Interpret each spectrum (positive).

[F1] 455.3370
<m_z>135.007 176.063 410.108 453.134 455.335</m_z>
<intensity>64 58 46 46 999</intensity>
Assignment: Best ion formula, uncertain: C24H48NaO6+. This ion alone may not settle the call. It comes off at 8.7 min.

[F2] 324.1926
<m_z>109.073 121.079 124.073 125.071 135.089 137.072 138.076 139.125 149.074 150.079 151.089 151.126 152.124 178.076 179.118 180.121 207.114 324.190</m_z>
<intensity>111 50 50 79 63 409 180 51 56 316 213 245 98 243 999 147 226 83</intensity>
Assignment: Ion formula C16H26N3O4+; adduct and structure open. This scan alone may not settle the call. It comes off at 4.2 min.

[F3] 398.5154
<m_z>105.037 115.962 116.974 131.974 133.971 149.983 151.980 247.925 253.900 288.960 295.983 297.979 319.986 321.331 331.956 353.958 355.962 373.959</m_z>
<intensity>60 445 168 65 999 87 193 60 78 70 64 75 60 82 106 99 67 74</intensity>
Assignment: Likely inorganic or metal-containing ion. It comes off at 13.5 min.

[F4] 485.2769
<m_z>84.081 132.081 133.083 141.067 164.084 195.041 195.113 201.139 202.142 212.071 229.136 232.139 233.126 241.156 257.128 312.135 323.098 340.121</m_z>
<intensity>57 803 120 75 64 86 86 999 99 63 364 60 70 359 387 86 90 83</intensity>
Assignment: Best ion formula, uncertain: C26H37N4O5+. It comes off at 3.9 min.
Peak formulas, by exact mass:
- m/z 84.081 C5H10N+
- m/z 132.081 C9H10N+
- m/z 195.113 C10H15N2O2+
- m/z 201.139 C13H17N2+
- m/z 212.071 C13H10NO2+
- m/z 257.128 C15H17N2O2+

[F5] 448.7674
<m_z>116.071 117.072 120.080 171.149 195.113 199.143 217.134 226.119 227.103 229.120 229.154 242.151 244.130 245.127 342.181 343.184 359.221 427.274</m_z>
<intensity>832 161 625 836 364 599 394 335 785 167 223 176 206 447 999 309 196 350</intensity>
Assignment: Fragments with one fitting formula: 171.149 C9H19N2O+, 120.080 C8H10N+, 116.071 C5H10NO2+. No formula scored well. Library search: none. It comes off at 3.9 min.

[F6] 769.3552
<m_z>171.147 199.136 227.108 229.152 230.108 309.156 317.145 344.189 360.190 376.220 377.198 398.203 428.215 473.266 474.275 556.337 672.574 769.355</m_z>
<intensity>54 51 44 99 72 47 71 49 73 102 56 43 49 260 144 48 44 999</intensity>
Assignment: Likely formula C39H50N6O9 ([M+Na]+, ion C39H50N6NaO9+). Likely class: Polypeptides. This ion alone may not settle the call. It comes off at 4.2 min.
Peak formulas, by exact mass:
- m/z 199.136 C14H17N+•
- m/z 229.152 C9H22N2NaO3+
- m/z 230.108 C18H14+•
- m/z 317.145 C12H21N4O6+
- m/z 344.189 C12H27N5NaO5+
- m/z 398.203 C17H28N5O6+
- m/z 769.355 C39H50N6NaO9+ (precursor)

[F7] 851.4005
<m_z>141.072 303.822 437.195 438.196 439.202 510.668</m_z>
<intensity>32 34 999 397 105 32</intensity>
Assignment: Best ion formula, uncertain: C48H60NaO12+. It comes off at 5.9 min.

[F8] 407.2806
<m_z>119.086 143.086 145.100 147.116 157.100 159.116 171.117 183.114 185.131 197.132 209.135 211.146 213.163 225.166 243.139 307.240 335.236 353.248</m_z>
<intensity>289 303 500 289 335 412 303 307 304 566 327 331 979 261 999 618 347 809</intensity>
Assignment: Ion formula C24H39O5+; adduct and structure open. This scan alone may not settle the call. It comes off at 4.9 min.

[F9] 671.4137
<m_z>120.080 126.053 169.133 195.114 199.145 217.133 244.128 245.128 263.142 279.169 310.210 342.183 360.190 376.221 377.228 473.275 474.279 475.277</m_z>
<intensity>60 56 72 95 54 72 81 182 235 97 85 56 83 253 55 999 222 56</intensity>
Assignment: [M+H]+ of C35H54N6O7; a weak lead is CC(C)CC(NC(=O)C(Cc1ccccc1)NC(=O)C1CCCN1C(=O)C1CCCN1C(=O)C(NC(=O)C(N)C(C)C)C(C)C)C(=O)O or something close to it. Likely class: Polypeptides. It comes off at 4.1 min.
Candidates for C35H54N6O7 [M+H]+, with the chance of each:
- CC(C)CC(NC(=O)C(Cc1ccccc1)NC(=O)C1CCCN1C(=O)C1CCCN1C(=O)C(NC(=O)C(N)C(C)C)C(C)C)C(=O)O 0.56
- CCC(C)C(NC(=O)C(Cc1ccccc1)NC(=O)C1CCCN1C(=O)C1CCCN1C(=O)C(NC(=O)C(N)C(C)C)C(C)C)C(=O)O (in silico) 0.05
- something else 0.39
Peak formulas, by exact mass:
- m/z 120.080 C8H10N+
- m/z 169.133 C9H17N2O+
- m/z 217.133 C13H17N2O+
- m/z 263.142 C17H17N3+•
- m/z 473.275 C25H37N4O5+

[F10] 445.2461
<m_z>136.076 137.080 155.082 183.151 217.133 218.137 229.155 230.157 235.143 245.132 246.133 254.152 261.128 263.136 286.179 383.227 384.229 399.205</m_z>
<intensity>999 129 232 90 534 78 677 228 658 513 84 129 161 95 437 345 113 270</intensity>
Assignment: Fragments with one fitting formula: 155.082 C7H11N2O2+, 136.076 C8H10NO+. No formula scored well. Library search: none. It comes off at 4.0 min.

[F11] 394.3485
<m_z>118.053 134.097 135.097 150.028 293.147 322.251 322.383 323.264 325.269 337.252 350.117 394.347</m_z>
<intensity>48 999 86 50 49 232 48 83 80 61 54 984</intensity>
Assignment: Tentatively DODPA, CC(C)(C)CC(C)(C)c1ccc(Nc2ccc(C(C)(C)CC(C)(C)C)cc2)cc1 (C28H43N, [M+H]+). This scan alone may not settle the call. It comes off at 10.4 min.
Candidates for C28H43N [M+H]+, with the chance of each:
- DODPA, CC(C)(C)CC(C)(C)c1ccc(Nc2ccc(C(C)(C)CC(C)(C)C)cc2)cc1 0.53
- CCCCCC(C)(C)c1ccc(Nc2ccc(C(C)(C)CCCCC)cc2)cc1 0.03
- something else 0.44
Peak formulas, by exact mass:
- m/z 134.097 C9H12N+
- m/z 394.347 C28H44N+ (precursor)

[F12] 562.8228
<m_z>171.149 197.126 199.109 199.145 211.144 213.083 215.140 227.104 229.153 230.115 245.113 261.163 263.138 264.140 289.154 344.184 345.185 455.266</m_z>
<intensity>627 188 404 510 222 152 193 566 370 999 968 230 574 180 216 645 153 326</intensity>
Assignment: Fragments with one fitting formula: 171.149 C9H19N2O+. No formula scored well. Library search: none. It comes off at 4.0 min.

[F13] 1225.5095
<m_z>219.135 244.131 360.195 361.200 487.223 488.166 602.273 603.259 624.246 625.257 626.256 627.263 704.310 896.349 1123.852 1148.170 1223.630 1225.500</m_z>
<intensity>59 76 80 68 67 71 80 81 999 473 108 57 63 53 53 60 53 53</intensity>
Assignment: Ion formula C58H78N10NaO14S2+; adduct and structure open. This ion alone may not settle the call. Much of the strong signal is not assigned to this ion. It comes off at 3.9 min.

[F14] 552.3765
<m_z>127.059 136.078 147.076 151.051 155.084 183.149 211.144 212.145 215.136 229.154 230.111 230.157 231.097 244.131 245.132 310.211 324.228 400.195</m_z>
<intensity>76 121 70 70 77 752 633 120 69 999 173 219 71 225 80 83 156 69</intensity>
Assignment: Likely formula C28H49N5O6 ([M+H]+, ion C28H50N5O6+). It comes off at 4.0 min.
Candidates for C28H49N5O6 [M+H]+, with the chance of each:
- CCC(C)C(N)C(=O)N1CCCC1C(=O)NC(C(=O)N1CCCC1C(=O)NC(C(=O)O)C(C)CC)C(C)CC (in silico) 0.16
- CC(C)CC(N)C(=O)N1CCCC1C(=O)NC(CC(C)C)C(=O)N1CCCC1C(=O)NC(CC(C)C)C(=O)O 0.05
- something else 0.79
Peak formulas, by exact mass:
- m/z 147.076 C5H11N2O3+
- m/z 151.051 C7H7N2O2+
- m/z 183.149 C10H19N2O+
- m/z 211.144 C11H19N2O2+
- m/z 229.154 C11H21N2O3+
- m/z 231.097 C9H15N2O5+
- m/z 324.228 C17H30N3O3+

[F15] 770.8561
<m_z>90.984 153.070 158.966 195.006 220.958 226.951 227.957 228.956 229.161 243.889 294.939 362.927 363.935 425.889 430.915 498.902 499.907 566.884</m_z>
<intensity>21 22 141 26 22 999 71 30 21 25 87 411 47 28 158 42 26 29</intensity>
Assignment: Likely salt cluster ion: C11H7O18F6Na10+. This scan alone may not settle the call. It comes off at 13.2 min.

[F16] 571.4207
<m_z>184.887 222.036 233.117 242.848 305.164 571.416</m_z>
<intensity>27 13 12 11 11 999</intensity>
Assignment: Ion formula C30H60NaO8+; adduct and structure open. This ion alone may not settle the call. It comes off at 9.4 min.

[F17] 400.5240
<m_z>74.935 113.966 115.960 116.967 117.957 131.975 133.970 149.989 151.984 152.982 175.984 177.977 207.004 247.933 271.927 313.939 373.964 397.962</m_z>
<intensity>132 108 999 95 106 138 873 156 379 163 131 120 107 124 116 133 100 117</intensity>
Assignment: Likely inorganic or metal-containing ion. It comes off at 13.9 min.

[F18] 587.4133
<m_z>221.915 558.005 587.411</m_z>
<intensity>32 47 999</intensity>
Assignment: Best ion formula, uncertain: C30H60NaO9+. This ion alone may not settle the call. It comes off at 8.6 min.

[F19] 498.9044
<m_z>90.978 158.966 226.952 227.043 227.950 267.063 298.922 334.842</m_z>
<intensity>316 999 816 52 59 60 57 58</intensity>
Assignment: Likely salt cluster ion: C7H3O10F6Na6+. It comes off at 13.2 min.

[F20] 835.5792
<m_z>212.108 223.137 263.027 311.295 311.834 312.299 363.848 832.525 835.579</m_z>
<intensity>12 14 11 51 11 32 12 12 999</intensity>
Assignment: Ion formula C42H84NaO14+; adduct and structure open. This ion alone may not settle the call. It comes off at 9.2 min.

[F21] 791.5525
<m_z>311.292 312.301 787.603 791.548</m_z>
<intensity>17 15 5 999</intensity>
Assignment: Ion formula C40H80NaO13+; adduct and structure open. This ion alone may not settle the call. It comes off at 9.2 min.

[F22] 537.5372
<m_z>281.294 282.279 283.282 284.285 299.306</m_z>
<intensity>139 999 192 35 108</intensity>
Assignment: [M+H]+ of C34H68N2O2; a weak lead is N-[2-(hexadecanoylamino)ethyl]hexadecanamide, CCCCCCCCCCCCCCCC(=O)NCCNC(=O)CCCCCCCCCCCCCCC or something close to it. Likely class: Fatty Acyls. It comes off at 9.7 min.
Candidates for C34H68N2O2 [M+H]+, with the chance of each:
- N-[2-(hexadecanoylamino)ethyl]hexadecanamide, CCCCCCCCCCCCCCCC(=O)NCCNC(=O)CCCCCCCCCCCCCCC 0.68
- something else 0.32
Peak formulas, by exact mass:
- m/z 281.294 C18H37N2+
- m/z 282.279 C18H36NO+
- m/z 299.306 C18H39N2O+

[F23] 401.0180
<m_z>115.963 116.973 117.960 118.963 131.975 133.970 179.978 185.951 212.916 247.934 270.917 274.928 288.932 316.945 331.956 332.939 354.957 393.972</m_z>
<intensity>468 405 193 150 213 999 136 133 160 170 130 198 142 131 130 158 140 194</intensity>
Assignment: Likely inorganic or metal-containing ion. It comes off at 13.5 min.

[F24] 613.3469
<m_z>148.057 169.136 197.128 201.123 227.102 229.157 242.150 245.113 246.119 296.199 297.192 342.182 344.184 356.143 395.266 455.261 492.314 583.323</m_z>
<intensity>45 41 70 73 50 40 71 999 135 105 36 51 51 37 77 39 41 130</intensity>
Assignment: Best ion formula, uncertain: C29H49N4O10+. It comes off at 4.1 min.
Peak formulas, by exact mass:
- m/z 197.128 C10H17N2O2+
- m/z 201.123 C9H17N2O3+
- m/z 227.102 C10H15N2O4+
- m/z 242.150 C11H20N3O3+
- m/z 245.113 C10H17N2O5+
- m/z 395.266 C20H35N4O4+

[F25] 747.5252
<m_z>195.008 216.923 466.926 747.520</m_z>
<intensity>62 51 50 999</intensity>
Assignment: Ion formula C38H76NaO12+; adduct and structure open. This ion alone may not settle the call. It comes off at 9.2 min.

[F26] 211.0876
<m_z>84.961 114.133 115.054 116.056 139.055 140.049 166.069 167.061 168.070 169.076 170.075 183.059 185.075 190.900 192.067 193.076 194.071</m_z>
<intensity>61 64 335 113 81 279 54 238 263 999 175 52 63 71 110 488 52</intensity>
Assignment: Likely 1-acetyl beta carboline, CC(=O)c1nccc2c1[nH]c1ccccc12 (C13H10N2O, [M+H]+). Likely class: Harmala alkaloids. This scan alone may not settle the call. It comes off at 4.9 min.
Candidates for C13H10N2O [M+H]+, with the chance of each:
- 1-acetyl beta carboline, CC(=O)c1nccc2c1[nH]c1ccccc12 0.88
- something else 0.12
Peak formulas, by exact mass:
- m/z 115.054 C9H7+ (C4H4N2O lost)
- m/z 139.055 C11H7+ (C2H4N2O lost)
- m/z 140.049 C10H6N+ (C3H5NO lost)
- m/z 167.061 C11H7N2+ (C2H4O lost)
- m/z 169.076 C11H9N2+ (C2H2O lost)
- m/z 193.076 C13H9N2+ (H2O lost)

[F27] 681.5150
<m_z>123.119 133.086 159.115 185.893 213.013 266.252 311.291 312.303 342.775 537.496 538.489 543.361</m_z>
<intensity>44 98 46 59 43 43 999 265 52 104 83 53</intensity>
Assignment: Best ion formula, uncertain: C36H73O11+. This ion alone may not settle the call. Much of the strong signal is not assigned to this ion. It comes off at 9.3 min.

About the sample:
Instrument: maXis
Treatment: Cholic acid
Setting: bioreactor
Time: 3 h
Title: Bile Acid Bioreactor Samples
Keywords: Bile Acids
Repository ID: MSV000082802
